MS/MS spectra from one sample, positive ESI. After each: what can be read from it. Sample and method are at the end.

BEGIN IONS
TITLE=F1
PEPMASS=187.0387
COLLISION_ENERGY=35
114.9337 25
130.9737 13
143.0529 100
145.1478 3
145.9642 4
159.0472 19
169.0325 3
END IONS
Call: Tentative composition C11H7O3+. Much of the strong signal is not assigned to this ion. Retention time: 3976 s.

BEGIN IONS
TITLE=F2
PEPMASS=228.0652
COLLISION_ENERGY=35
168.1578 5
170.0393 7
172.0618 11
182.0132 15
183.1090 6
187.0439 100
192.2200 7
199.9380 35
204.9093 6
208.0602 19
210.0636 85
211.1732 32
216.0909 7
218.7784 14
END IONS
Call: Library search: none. No confident formula. Mass differences fit HF to 208.0602. Retention time: 3980 s.

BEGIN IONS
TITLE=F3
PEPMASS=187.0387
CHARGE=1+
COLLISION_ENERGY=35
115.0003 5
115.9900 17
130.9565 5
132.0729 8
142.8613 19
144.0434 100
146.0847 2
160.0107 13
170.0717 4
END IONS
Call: Likely inorganic or metal-containing ion. A better scan would help confirm this. Retention time: 3986 s.

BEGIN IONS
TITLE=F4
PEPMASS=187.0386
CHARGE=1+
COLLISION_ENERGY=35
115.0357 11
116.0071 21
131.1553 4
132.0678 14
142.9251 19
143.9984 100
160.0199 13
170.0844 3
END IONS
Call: Likely inorganic or metal-containing ion. A better scan would help confirm this. Retention time: 3988 s.

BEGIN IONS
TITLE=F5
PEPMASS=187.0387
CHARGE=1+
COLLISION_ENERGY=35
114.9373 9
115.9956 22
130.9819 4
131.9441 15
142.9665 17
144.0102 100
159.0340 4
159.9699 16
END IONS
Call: Likely inorganic or metal-containing ion. A better scan would help confirm this. Retention time: 3990 s.

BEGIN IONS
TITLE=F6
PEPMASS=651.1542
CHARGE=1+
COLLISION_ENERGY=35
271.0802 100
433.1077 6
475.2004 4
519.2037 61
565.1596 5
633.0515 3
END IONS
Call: Ion formula C29H31O17+; adduct and structure open. A better scan would help confirm this. Retention time: 4021 s.
Assigned peaks: 271.0802 = C12H15O7+

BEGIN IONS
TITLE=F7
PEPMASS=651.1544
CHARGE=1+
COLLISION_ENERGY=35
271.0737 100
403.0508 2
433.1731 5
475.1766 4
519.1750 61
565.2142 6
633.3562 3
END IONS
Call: Ion formula C29H31O17+; adduct and structure open. A better scan would help confirm this. Retention time: 4024 s.

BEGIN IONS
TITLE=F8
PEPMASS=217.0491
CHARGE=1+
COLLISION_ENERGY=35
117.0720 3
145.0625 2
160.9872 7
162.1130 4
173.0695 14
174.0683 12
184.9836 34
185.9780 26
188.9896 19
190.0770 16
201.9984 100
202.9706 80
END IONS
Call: Ion formula C12H9O4+; adduct and structure open. A better scan would help confirm this. Much of the strong signal is not assigned to this ion. Retention time: 4053 s.

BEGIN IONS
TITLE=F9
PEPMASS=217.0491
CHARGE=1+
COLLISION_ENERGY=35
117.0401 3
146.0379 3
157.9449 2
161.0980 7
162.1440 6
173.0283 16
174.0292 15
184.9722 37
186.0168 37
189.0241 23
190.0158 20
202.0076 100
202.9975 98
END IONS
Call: Ion formula C12H9O4+; adduct and structure open. A better scan would help confirm this. Much of the strong signal is not assigned to this ion. Retention time: 4054 s.

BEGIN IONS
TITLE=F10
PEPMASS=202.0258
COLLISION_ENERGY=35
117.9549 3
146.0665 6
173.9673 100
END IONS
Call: Likely inorganic or metal-containing ion. Retention time: 4057 s.

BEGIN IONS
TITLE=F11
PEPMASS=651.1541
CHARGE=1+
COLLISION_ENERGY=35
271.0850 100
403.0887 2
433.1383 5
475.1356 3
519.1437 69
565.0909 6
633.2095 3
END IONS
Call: Ion formula C29H31O17+; adduct and structure open. A better scan would help confirm this. Much of the strong signal is not assigned to this ion. Retention time: 4058 s.

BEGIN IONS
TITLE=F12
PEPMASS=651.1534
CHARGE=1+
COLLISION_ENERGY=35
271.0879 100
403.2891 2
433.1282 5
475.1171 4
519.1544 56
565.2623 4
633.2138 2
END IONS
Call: Ion formula C29H31O17+; adduct and structure open. A better scan would help confirm this. Much of the strong signal is not assigned to this ion. Retention time: 4060 s.

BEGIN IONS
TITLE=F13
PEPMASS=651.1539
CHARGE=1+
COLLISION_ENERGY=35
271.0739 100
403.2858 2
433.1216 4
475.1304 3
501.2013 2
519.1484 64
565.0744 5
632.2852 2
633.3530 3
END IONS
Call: Ion formula C29H31O17+; adduct and structure open. A better scan would help confirm this. Retention time: 4092 s.

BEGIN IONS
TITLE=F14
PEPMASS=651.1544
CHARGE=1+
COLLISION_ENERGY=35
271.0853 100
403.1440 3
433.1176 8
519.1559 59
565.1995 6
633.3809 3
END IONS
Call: Ion formula C29H31O17+; adduct and structure open. A better scan would help confirm this. Much of the strong signal is not assigned to this ion. Retention time: 4094 s.

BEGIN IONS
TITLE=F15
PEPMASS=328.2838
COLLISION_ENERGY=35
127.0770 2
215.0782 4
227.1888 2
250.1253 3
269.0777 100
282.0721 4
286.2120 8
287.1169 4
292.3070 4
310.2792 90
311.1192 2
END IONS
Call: Tentative composition C19H38NO3+. A better scan would help confirm this. Much of the strong signal is not assigned to this ion. Retention time: 4134 s.

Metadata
Listed for the study as a whole: Petroselinum crispum, blank sample
MS platform: LTQ-FT (Thermo Fisher Scientific)
This injection: tissue: shoot; cultivar: Paramount; treatment: cultivation shelf grown
Data set: LC-MS analysis of parsley
